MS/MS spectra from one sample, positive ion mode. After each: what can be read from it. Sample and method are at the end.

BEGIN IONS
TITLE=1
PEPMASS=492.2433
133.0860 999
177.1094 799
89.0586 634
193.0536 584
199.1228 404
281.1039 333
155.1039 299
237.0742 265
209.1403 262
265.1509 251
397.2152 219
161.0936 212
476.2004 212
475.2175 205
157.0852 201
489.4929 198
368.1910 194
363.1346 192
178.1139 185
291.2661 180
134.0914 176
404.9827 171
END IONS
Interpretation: The ion is C22H38NO11+. A better scan would help confirm this. Retention time: 3.4 min.

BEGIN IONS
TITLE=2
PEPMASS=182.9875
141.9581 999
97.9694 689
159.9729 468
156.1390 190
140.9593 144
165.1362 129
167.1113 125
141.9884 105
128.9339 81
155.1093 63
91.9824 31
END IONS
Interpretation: Reads as iron adduct ion (FeC5H7N2O2+). Retention time: 3.5 min.

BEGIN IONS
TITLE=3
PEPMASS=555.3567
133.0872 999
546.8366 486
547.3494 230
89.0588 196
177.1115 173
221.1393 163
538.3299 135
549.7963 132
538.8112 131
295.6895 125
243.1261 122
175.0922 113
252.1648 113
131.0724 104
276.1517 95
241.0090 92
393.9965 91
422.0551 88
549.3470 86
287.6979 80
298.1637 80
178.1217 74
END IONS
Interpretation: Neutral losses: NH3 to 538.3299. By mass alone: 89.0588 C4H9O2+. No formula scored well. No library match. Retention time: 3.5 min.

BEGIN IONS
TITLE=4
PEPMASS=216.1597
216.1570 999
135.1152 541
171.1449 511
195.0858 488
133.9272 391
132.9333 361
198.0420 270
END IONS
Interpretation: Ion formula probably C11H22NO3+. A better scan would help confirm this. Retention time: 3.9 min.

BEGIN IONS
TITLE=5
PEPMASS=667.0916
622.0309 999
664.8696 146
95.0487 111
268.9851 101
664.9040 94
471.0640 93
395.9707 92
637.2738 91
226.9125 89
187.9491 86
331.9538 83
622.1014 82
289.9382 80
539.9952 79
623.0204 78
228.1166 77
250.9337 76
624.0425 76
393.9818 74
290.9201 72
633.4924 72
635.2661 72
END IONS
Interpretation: Neutral losses: C2H7N to 622.0309. No formula scored well. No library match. Retention time: 3.9 min.

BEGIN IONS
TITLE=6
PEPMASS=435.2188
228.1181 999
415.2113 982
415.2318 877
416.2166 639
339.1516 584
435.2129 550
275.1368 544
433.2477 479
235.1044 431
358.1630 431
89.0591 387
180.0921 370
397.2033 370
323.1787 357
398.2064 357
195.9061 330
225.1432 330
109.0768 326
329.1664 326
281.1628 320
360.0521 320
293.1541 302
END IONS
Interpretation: The ion is C24H32FO6+. A better scan would help confirm this. Some main peaks are unassigned, so the spectrum may be mixed. Retention time: 4.2 min.

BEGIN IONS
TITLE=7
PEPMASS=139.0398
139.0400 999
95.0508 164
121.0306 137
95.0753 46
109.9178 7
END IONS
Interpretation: The ion is C7H7O3+. A better scan would help confirm this. Retention time: 4.2 min.

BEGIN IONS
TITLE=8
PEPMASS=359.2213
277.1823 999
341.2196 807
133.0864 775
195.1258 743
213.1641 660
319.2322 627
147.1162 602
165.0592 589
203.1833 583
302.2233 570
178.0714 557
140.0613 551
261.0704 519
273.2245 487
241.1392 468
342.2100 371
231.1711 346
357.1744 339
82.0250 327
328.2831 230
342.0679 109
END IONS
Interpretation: Ion formula probably C20H32NaO4+. A better scan would help confirm this. Retention time: 4.3 min.

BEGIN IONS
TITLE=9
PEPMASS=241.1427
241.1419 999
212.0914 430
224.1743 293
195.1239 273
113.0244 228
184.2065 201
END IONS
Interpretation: The ion is C11H22NaO4+. Another ion of the same compound would help confirm this. Retention time: 4.3 min.

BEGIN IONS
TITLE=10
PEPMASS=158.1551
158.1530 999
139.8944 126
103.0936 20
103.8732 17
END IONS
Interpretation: Ion formula probably C9H20NO+. A better scan would help confirm this. Retention time: 4.4 min.

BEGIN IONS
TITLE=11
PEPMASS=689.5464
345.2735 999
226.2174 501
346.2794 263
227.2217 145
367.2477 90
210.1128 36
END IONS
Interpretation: Ion formula probably C36H73N4O8+. Class: Carboxylic acids and derivatives. Retention time: 4.6 min.
Annotated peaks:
  345.2735 = C18H37N2O4+
  226.2174 = C14H28NO+

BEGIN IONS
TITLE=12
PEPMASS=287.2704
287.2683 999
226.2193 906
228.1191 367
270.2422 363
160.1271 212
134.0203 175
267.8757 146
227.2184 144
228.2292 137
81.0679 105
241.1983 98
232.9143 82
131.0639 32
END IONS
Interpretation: The ion is C16H35N2O2+. A better scan would help confirm this. Some main peaks are unassigned, so the spectrum may be mixed. Retention time: 4.6 min.

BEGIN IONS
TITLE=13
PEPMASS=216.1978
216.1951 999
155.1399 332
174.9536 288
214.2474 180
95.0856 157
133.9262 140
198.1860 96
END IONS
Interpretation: Ion formula probably C12H26NO2+. A better scan would help confirm this. Retention time: 4.6 min.

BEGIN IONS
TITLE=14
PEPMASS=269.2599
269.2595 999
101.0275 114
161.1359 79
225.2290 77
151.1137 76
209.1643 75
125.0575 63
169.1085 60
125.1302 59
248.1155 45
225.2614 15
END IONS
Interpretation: Ion formula probably C16H33N2O+. A better scan would help confirm this. Retention time: 4.6 min.

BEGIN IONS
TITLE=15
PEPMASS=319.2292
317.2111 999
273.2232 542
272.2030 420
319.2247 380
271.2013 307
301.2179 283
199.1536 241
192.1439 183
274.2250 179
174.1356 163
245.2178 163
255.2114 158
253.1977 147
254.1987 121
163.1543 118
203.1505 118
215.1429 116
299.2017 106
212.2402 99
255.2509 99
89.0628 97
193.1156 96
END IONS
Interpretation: Ion formula probably C20H31O3+. Retention time: 4.8 min.

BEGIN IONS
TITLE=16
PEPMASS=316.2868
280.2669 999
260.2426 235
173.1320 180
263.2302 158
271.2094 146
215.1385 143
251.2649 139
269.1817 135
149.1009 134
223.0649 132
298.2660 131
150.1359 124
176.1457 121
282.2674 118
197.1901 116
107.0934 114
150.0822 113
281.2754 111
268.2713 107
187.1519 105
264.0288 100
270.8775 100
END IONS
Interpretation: Ion formula probably C18H38NO3+. A better scan would help confirm this. Some main peaks are unassigned, so the spectrum may be mixed. Retention time: 4.9 min.

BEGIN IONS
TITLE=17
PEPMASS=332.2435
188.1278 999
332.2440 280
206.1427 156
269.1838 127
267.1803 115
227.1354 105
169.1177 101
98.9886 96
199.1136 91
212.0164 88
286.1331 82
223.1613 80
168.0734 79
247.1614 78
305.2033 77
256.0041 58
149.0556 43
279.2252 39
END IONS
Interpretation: Likely formula C17H33NO5 ([M+H]+, ion C17H34NO5+). A better scan would help confirm this. Retention time: 5.0 min.
Annotated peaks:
  332.2440 = precursor
  188.1278 = C9H18NO3+
Possible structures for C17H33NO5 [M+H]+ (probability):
  CCCCCCCC(=O)OCCCNC(=O)C(O)C(C)(C)CO (in silico): 0.15
  not listed: 0.85

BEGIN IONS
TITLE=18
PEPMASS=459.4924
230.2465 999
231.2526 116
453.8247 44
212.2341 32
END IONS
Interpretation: Ion formula probably C28H63N2O2+. A better scan would help confirm this. Retention time: 5.0 min.
Annotated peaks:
  230.2465 = C14H32NO+

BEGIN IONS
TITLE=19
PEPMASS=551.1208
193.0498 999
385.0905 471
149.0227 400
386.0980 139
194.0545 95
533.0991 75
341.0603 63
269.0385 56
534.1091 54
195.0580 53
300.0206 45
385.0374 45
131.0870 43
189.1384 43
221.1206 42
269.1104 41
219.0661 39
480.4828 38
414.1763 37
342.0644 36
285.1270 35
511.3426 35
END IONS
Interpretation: Tentatively O=C(O)c1ccc(C(=O)OCCOC(=O)c2ccc(C(=O)OCCOC(=O)c3ccc(C(=O)O)cc3)cc2)cc1 (C28H22O12, [M+H]+). Retention time: 5.0 min.
Annotated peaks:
  385.0905 = C20H17O8+
  193.0498 = C10H9O4+
  149.0227 = C8H5O3+
  131.0870 = C10H11+
Possible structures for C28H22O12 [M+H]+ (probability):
  O=C(O)c1ccc(C(=O)OCCOC(=O)c2ccc(C(=O)OCCOC(=O)c3ccc(C(=O)O)cc3)cc2)cc1: 0.69
  not listed: 0.31

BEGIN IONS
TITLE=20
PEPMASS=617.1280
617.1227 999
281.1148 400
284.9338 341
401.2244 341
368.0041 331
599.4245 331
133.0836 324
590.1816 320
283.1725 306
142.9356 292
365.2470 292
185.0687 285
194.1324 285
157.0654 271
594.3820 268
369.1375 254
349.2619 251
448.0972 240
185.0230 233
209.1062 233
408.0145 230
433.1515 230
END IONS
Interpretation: The ion is C30H26NaO13+. Another ion of the same compound would help confirm this. Some main peaks are unassigned, so the spectrum may be mixed. Retention time: 5.1 min.

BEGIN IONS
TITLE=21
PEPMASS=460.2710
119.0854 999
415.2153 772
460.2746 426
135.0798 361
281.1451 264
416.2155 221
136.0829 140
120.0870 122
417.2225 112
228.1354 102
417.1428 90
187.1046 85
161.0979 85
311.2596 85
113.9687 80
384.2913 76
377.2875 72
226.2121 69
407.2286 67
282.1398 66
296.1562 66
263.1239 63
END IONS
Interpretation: Neutral losses: C2H7N to 415.2153. No formula scored well. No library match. Retention time: 5.3 min.

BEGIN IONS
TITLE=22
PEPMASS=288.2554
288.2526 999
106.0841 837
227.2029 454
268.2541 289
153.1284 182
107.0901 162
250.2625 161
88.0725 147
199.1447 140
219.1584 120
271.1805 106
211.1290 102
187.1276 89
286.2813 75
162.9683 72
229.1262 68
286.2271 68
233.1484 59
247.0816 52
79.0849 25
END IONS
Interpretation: Ion formula probably C16H34NO3+. Retention time: 5.3 min.

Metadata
Instrument: maXis
Preparation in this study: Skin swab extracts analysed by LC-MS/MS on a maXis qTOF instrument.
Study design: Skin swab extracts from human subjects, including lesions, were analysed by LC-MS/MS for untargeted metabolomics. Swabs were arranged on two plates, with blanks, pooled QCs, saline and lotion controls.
Run type: pooled QC
Project: skin swabs
Accession: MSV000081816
